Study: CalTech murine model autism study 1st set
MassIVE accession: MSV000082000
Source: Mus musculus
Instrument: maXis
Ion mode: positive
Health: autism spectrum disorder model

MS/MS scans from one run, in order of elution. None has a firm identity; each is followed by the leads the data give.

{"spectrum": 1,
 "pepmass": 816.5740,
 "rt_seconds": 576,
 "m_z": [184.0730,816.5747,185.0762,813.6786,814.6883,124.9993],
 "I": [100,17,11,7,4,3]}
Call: Likely the lipid PC 36:3;O2 (C44H82NO10P, [M+H]+).
Fragment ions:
  184.0730 C5H15NO4P+
  816.5747 C44H83NO10P+ (precursor)

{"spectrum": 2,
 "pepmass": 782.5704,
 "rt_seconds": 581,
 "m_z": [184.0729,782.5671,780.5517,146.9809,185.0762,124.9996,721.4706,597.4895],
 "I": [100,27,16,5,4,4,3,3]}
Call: Tentative composition C44H81NO8P+.
Fragment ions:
  184.0729 C5H15NO4P+
  782.5671 C44H81NO8P+ (precursor)

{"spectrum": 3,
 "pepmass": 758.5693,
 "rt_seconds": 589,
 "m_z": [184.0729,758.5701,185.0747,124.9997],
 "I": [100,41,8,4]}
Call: Tentatively the lipid PC 34:2 (C42H80NO8P, [M+H]+).
Fragment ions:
  184.0729 C5H15NO4P+
  758.5701 C42H81NO8P+ (precursor)

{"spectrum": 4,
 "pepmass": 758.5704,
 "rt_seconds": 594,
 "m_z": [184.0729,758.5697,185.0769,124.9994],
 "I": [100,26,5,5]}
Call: Tentatively the lipid PC 34:2 (C42H80NO8P, [M+H]+).
Fragment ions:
  124.9994 C2H6O4P+
  184.0729 C5H15NO4P+
  758.5697 C42H81NO8P+ (precursor)

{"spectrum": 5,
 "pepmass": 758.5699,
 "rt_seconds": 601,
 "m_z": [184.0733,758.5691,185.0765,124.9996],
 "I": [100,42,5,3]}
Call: Tentatively the lipid PC 34:2 (C42H80NO8P, [M+H]+).
Fragment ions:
  184.0733 C5H15NO4P+
  758.5691 C42H81NO8P+ (precursor)

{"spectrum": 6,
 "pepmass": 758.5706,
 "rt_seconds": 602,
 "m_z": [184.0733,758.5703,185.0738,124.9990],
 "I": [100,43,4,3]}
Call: Tentatively the lipid PC 34:2 (C42H80NO8P, [M+H]+).
Fragment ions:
  184.0733 C5H15NO4P+
  758.5703 C42H81NO8P+ (precursor)

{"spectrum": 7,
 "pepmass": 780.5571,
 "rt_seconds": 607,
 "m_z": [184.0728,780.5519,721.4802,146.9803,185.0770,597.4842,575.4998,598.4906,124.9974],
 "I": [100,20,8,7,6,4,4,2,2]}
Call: Tentative composition C42H80NNaO8P+.
Fragment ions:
  146.9803 C2H5NaO4P+
  721.4802 C39H71NaO8P+ (loss of C3H9N)
  780.5519 C42H80NNaO8P+ (precursor)

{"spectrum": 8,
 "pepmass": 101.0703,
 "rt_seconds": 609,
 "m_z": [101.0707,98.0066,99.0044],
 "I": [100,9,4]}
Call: Tentative composition C4H9N2O+. A better scan would help confirm this.

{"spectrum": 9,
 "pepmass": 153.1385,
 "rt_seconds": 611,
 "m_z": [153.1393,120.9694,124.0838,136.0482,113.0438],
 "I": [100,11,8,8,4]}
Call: Tentative composition C9H17N2+. A better scan would help confirm this.

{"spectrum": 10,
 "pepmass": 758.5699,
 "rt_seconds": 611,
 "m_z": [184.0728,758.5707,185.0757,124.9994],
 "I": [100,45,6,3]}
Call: Tentatively the lipid PC 34:2 (C42H80NO8P, [M+H]+).
Fragment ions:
  184.0728 C5H15NO4P+
  758.5707 C42H81NO8P+ (precursor)

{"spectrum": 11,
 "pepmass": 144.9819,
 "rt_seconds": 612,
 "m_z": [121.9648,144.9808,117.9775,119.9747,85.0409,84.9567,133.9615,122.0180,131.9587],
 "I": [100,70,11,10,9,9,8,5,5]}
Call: Likely inorganic or metal-containing ion.

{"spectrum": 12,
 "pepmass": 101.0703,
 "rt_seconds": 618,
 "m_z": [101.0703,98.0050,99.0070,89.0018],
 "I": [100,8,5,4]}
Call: Tentative composition C4H9N2O+. A better scan would help confirm this.

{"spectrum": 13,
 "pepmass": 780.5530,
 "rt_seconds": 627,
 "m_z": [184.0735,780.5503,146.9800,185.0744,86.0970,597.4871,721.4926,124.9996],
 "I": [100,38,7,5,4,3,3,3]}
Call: Tentative composition C42H80NNaO8P+. Another ion of the same compound would help confirm this.
Fragment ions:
  146.9800 C2H5NaO4P+
  780.5503 C42H80NNaO8P+ (precursor)

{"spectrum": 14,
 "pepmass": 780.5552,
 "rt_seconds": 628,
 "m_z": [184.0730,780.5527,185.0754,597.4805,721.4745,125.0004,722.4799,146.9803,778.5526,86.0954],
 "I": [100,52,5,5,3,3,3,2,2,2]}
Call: Tentative composition C42H80NNaO8P+. Likely class: Glycerophospholipids.

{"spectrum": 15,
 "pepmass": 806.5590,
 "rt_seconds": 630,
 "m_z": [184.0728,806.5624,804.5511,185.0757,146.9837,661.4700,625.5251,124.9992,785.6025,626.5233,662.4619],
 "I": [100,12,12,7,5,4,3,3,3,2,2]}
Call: Tentatively the lipid PC 38:7 (C46H78NO8P, [M+H]+). What was isolated is the M+2 isotope of that ion.

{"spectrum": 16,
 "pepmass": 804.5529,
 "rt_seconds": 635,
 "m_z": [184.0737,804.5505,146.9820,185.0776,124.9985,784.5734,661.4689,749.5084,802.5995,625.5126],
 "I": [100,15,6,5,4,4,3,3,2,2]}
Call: C46H79NO8P+; most likely C46H78NO8P as [M+H]+. No structure assigned. Likely class: Glycerophospholipids.

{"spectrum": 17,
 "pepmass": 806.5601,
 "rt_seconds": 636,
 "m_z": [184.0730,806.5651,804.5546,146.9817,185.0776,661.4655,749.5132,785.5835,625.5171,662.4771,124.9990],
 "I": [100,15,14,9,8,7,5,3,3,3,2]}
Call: Tentatively the lipid PC 38:7 (C46H78NO8P, [M+H]+). What was isolated is the M+2 isotope of that ion.

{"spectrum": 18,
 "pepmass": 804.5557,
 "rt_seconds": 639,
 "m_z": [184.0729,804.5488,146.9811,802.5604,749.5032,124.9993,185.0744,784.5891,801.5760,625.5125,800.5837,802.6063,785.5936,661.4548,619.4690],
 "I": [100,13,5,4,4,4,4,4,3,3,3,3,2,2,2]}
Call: Likely the lipid PC 38:7 (C46H78NO8P, [M+H]+).
Fragment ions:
  184.0729 C5H15NO4P+
  749.5032 C43H74O8P+ (loss of C3H5N)
  804.5488 C46H79NO8P+ (precursor)

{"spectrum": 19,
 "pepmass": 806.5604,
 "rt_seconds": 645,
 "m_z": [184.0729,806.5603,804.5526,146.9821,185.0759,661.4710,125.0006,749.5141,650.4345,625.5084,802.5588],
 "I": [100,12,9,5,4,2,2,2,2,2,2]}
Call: C46H81NO8P+; most likely C46H80NO8P as [M+H]+. No structure assigned. Likely class: Glycerophospholipids.
Fragment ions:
  184.0729 C5H15NO4P+
  806.5603 C46H81NO8P+ (precursor)

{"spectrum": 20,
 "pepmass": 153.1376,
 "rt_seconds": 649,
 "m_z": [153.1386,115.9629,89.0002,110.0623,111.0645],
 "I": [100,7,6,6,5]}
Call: Tentative composition C9H17N2+. A better scan would help confirm this.

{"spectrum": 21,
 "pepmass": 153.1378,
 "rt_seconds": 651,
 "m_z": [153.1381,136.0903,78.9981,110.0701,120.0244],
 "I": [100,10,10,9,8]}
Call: Tentative composition C9H17N2+. A better scan would help confirm this.

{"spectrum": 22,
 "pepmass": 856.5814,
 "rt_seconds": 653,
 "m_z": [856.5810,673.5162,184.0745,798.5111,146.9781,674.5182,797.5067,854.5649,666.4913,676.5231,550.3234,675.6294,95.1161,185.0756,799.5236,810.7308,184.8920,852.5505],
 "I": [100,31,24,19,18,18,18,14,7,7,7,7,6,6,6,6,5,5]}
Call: Tentatively the lipid PC 40:6 (C48H84NO8P, [M+Na]+).
Fragment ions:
  184.0745 C12H10NO+
  797.5067 C45H75NaO8P+ (loss of C3H9N)
  798.5111 C45H76NaO8P+•
  799.5236 C45H77NaO8P+ (loss of C3H7N)
  856.5810 C48H84NNaO8P+ (precursor)

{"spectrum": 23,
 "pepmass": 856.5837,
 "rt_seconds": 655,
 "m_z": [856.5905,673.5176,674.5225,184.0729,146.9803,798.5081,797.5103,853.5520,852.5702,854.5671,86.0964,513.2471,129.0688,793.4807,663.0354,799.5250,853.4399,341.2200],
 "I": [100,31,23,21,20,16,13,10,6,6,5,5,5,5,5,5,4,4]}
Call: Precursor loses C3H9N to 797.5103. Fragments with one fitting formula: 86.0964 C5H12N+.

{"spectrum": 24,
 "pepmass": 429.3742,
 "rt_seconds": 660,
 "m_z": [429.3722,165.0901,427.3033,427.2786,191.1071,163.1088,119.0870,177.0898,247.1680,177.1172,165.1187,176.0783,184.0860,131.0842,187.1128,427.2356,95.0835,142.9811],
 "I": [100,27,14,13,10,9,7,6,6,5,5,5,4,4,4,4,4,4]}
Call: Tentative composition C29H49O2+. A better scan would help confirm this.

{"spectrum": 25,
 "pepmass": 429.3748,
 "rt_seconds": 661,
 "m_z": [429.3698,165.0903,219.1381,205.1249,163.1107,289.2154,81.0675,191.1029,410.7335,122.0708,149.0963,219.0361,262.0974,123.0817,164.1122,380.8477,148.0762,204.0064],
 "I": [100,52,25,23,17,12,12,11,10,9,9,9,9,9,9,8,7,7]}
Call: Tentative composition C29H49O2+. A better scan would help confirm this.
